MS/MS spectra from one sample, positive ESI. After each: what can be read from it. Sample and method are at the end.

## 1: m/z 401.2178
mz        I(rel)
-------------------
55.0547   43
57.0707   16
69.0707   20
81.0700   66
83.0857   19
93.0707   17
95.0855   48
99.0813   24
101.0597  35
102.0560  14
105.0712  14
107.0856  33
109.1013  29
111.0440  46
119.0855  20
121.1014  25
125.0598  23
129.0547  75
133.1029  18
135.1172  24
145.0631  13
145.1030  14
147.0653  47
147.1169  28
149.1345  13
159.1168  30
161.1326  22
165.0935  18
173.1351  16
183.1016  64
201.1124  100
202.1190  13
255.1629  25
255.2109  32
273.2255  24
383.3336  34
The ion at 201.1124 would be the monomer if this is a proton-bound dimer. Small ions: 161.1326 C12H17+, 159.1168 C12H15+, 147.1169 C11H15+, 135.1172 C10H15+, 121.1014 C9H13+, 119.0855 C9H11+, 109.1013 C8H13+, 107.0856 C8H11+, 99.0813 C6H11O+, 95.0855 C7H11+, 93.0707 C7H9+, 83.0857 C6H11+, 81.0700 C6H9+, 69.0707 C5H9+, 57.0707 C4H9+, 55.0547 C4H7+. Formula candidates: C21H29N4O4+ (91% of fragment height). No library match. RT = 4.9 min

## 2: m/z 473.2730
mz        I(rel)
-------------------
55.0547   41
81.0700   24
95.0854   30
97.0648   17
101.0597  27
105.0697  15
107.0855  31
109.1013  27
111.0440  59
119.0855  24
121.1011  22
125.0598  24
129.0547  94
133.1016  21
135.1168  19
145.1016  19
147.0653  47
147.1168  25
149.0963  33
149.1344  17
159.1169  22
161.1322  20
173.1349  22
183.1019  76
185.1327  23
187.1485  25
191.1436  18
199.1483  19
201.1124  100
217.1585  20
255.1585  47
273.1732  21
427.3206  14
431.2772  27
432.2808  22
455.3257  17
Small ions: 161.1322 C12H17+, 159.1169 C12H15+, 149.0963 C10H13O+, 147.1168 C11H15+, 145.1016 C11H13+, 135.1168 C10H15+, 133.1016 C10H13+, 121.1011 C9H13+, 119.0855 C9H11+, 109.1013 C8H13+, 107.0855 C8H11+, 105.0697 C8H9+, 95.0854 C7H11+, 81.0700 C6H9+, 55.0547 C4H7+. Formula candidates: C24H41O9+ (92% of fragment height); C28H41O4S+ (96% of fragment height). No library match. RT = 4.3 min

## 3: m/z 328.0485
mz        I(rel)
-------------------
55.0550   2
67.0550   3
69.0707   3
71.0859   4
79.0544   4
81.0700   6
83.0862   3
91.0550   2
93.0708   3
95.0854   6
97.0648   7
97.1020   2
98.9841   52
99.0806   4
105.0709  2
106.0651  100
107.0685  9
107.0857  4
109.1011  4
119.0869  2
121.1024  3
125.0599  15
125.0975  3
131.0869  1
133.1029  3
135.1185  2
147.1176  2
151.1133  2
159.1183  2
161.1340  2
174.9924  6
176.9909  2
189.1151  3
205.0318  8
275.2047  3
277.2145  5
Small ions: 106.0651 C7H8N+, 95.0854 C7H11+, 81.0700 C6H9+. Formula: undetermined. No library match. RT = 4.7 min

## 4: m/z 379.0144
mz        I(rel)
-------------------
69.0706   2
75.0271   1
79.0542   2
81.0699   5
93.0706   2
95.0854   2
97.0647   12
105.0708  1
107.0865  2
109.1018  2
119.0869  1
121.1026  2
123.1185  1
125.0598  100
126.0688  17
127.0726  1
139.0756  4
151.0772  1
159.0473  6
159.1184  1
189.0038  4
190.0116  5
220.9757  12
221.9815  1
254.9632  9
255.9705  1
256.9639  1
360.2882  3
Formula candidates: C9H13N2NaO11P+ (84% of fragment height). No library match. RT = 4.7 min

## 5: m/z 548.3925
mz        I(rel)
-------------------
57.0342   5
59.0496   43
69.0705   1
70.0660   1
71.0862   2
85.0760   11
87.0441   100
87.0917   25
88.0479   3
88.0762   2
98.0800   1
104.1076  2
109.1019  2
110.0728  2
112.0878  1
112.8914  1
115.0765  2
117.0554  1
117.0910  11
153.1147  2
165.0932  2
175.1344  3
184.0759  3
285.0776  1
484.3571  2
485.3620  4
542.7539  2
Small ions: 87.0917 C4H11N2+, 87.0441 C4H7O2+, 85.0760 C4H9N2+, 59.0496 C3H7O+, 57.0342 C3H5O+. Formula: undetermined. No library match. RT = 5.8 min

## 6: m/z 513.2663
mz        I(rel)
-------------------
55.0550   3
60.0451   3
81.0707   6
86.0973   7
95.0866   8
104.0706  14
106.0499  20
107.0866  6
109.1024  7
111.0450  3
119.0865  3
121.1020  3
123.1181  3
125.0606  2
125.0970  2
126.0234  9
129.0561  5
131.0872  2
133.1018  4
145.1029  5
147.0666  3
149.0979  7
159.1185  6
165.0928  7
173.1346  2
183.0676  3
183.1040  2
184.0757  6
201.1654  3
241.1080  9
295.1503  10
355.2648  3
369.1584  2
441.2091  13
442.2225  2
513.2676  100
Small ions: 133.1018 C10H13+, 125.0970 C8H13O+, 125.0606 C7H9O2+, 121.1020 C9H13+, 119.0865 C9H11+, 111.0450 C6H7O2+, 106.0499 C3H8NO3+, 104.0706 C4H10NO2+, 86.0973 C5H12N+, 81.0707 C6H9+, 60.0451 C2H6NO+, 55.0550 C4H7+. Formula: undetermined. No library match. RT = 4.3 min

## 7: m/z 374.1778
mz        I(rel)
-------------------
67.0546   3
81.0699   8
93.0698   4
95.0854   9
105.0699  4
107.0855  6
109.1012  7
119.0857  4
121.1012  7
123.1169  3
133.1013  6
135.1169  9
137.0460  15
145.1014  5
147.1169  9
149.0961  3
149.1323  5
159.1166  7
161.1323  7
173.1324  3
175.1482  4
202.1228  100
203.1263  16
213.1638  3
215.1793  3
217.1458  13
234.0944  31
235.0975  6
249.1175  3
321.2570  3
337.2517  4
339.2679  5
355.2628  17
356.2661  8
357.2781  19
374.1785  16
Small ions: 161.1323 C12H17+, 159.1166 C12H15+, 149.1323 C11H17+, 147.1169 C11H15+, 145.1014 C11H13+, 135.1169 C10H15+, 133.1013 C10H13+, 121.1012 C9H13+, 109.1012 C8H13+, 107.0855 C8H11+, 95.0854 C7H11+, 81.0699 C6H9+. Formula: undetermined. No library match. RT = 5.4 min

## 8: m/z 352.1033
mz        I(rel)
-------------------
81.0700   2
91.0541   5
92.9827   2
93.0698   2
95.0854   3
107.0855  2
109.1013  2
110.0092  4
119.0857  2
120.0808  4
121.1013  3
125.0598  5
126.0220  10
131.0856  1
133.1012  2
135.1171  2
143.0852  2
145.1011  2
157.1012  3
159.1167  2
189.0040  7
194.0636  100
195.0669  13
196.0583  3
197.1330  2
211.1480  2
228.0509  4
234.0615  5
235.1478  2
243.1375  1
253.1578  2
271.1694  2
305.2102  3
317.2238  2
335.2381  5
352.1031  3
Small ions: 91.0541 C7H7+. Formula candidates: C17H22NO3S2+ (79% of fragment height). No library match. RT = 4.2 min

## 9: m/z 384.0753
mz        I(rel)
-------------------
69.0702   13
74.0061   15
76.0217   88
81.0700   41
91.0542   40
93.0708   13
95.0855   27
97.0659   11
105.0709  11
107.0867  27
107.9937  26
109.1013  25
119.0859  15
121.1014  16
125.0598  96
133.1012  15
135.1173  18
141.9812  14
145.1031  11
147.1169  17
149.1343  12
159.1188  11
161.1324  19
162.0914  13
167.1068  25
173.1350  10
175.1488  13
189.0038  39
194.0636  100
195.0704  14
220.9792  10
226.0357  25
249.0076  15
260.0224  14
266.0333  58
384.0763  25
Small ions: 161.1324 C12H17+, 147.1169 C11H15+, 135.1173 C10H15+, 133.1012 C10H13+, 121.1014 C9H13+, 119.0859 C9H11+, 109.1013 C8H13+, 105.0709 C8H9+, 95.0855 C7H11+, 93.0708 C7H9+, 91.0542 C7H7+, 81.0700 C6H9+, 69.0702 C5H9+. Formula candidates: C16H18NO8S+ (95% of fragment height). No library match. RT = 4.5 min

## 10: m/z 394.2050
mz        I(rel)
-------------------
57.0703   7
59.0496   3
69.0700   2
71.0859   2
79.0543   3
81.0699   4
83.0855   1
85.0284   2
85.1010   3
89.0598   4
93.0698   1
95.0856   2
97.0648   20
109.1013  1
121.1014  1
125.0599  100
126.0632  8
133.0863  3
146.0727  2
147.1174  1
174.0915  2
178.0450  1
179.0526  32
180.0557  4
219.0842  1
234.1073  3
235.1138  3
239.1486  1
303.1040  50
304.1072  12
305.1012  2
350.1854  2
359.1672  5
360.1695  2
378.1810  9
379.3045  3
Small ions: 57.0703 C4H9+. Formula candidates: C21H32NO4S+ (65% of fragment height). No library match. RT = 5.1 min

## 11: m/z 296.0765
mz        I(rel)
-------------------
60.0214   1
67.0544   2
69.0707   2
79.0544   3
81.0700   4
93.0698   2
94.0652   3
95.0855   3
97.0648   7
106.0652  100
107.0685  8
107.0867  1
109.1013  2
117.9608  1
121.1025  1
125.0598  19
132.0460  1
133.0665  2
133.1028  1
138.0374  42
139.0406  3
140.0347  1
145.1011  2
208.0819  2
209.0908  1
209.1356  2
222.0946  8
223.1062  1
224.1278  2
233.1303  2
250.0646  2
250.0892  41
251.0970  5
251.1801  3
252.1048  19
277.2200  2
Small ions: 106.0652 C7H8N+. Formula candidates: C14H18NO2S2+ (85% of fragment height). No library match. RT = 4.2 min

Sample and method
Source: Mus musculus
Acquired on: Q-Exactive
Preparation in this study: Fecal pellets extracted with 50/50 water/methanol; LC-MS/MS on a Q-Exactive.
Genotype: LDLR knockout
Cage: 1
Medium: high-fat diet
Latitude and longitude as deposited: 32.84 N, 117.26 W
Extract: 50/50 water/methanol
Treatment: intermittent hypoxia (IHH)
Dose: 8 weeks
Time: collection 3
Material: feces
Setting: In chamber
Title: Mouse Fecal Metabolites
Repository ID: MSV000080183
